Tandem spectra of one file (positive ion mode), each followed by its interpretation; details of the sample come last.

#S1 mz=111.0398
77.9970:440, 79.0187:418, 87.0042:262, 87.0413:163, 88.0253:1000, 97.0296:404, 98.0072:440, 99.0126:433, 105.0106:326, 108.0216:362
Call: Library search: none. No formula scored well. Eluted at 6.8 min.

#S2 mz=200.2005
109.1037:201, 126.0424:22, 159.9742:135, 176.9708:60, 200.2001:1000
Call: Ion formula probably C12H26NO+. Eluted at 6.8 min.

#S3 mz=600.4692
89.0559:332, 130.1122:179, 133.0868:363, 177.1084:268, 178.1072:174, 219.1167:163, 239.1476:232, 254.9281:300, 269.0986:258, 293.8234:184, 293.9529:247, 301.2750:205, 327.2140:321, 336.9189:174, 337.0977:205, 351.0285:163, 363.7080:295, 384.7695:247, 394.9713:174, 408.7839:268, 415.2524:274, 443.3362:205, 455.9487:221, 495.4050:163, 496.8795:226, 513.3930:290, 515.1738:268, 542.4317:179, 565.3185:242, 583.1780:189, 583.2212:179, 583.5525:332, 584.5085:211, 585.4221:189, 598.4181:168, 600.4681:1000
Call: Composition C30H66NO10+; not identified further. Some main peaks are unassigned, so the spectrum may be mixed. Eluted at 6.8 min.

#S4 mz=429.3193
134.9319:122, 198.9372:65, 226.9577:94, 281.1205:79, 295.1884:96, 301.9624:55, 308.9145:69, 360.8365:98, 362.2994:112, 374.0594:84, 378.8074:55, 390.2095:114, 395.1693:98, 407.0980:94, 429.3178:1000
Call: Ion formula probably C22H46NaO6+. Another ion of the same compound would help confirm this. Eluted at 6.9 min.

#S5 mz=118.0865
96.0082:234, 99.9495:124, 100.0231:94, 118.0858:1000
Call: Ion formula probably C5H12NO2+. Eluted at 7.1 min.

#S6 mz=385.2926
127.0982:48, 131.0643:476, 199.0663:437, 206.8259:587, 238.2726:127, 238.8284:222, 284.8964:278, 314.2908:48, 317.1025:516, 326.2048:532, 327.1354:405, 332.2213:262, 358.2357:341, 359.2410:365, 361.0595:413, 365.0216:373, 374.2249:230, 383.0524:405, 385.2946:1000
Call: Ion formula probably C20H42NaO5+. Another ion of the same compound would help confirm this. Some main peaks are unassigned, so the spectrum may be mixed. Eluted at 6.9 min.

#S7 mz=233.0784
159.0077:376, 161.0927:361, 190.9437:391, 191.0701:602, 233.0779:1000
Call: Ion formula probably C11H14NaO4+. Estimated probability 0.85. Eluted at 7.0 min.
Peak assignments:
  233.0779: C11H14NaO4+ precursor
  191.0701: C11H11O3+ (loss of H3NaO)
  161.0927: C9H14NaO+ (loss of C2O3)

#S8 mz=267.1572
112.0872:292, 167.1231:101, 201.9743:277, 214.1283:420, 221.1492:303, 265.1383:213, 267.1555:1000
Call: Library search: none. No formula scored well. Eluted at 7.1 min.

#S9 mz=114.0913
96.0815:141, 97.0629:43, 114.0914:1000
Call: Ion formula probably C6H12NO+. This scan alone may not settle the call. Estimated probability 0.82. Eluted at 7.0 min.
Peak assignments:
  114.0914: C6H12NO+ precursor
  96.0815: C6H10N+ (loss of H2O)

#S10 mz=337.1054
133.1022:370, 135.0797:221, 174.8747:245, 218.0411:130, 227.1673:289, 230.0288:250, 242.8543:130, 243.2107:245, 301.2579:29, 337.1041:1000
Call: Ion formula probably C18H18NaO5+. Another ion of the same compound would help confirm this. Eluted at 6.8 min.

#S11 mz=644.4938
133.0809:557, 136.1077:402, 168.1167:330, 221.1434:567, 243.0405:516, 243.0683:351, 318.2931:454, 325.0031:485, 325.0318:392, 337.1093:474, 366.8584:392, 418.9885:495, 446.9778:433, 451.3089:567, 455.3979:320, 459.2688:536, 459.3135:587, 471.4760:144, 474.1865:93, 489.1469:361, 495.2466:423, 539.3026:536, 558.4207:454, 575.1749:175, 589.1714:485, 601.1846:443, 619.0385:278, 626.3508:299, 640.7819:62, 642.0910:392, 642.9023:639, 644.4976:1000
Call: Ion formula probably C32H70NO11+. This scan alone may not settle the call. Some main peaks are unassigned, so the spectrum may be mixed. Eluted at 6.7 min.

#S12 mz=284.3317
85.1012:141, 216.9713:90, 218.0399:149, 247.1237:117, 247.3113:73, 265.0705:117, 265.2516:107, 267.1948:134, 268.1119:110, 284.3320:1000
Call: Ion formula probably C19H42N+. This scan alone may not settle the call. Eluted at 6.7 min.

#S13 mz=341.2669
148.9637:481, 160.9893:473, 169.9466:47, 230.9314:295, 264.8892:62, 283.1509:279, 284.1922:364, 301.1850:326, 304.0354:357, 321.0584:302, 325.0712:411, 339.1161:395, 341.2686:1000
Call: Composition C18H38NaO4+; not identified further. Another ion of the same compound would help confirm this. Some main peaks are unassigned, so the spectrum may be mixed. Eluted at 6.9 min.

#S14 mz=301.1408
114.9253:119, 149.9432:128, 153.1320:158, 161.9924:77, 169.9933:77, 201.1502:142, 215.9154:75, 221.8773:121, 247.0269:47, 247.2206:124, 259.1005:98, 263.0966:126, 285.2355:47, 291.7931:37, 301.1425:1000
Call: Ion formula probably C16H22NaO4+. This scan alone may not settle the call. Eluted at 6.5 min.

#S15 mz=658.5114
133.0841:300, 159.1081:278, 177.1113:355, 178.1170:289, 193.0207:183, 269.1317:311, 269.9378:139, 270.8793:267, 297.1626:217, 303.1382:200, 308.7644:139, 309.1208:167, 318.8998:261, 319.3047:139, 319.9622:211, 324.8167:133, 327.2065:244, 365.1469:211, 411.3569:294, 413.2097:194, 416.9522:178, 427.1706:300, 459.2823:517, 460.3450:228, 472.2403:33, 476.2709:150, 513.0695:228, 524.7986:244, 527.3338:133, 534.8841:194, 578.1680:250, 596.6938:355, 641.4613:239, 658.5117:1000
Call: Ion formula probably C33H72NO11+. Some main peaks are unassigned, so the spectrum may be mixed. Eluted at 7.1 min.

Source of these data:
Organism listed for the study: Homo sapiens
MS platform: maXis
Preparation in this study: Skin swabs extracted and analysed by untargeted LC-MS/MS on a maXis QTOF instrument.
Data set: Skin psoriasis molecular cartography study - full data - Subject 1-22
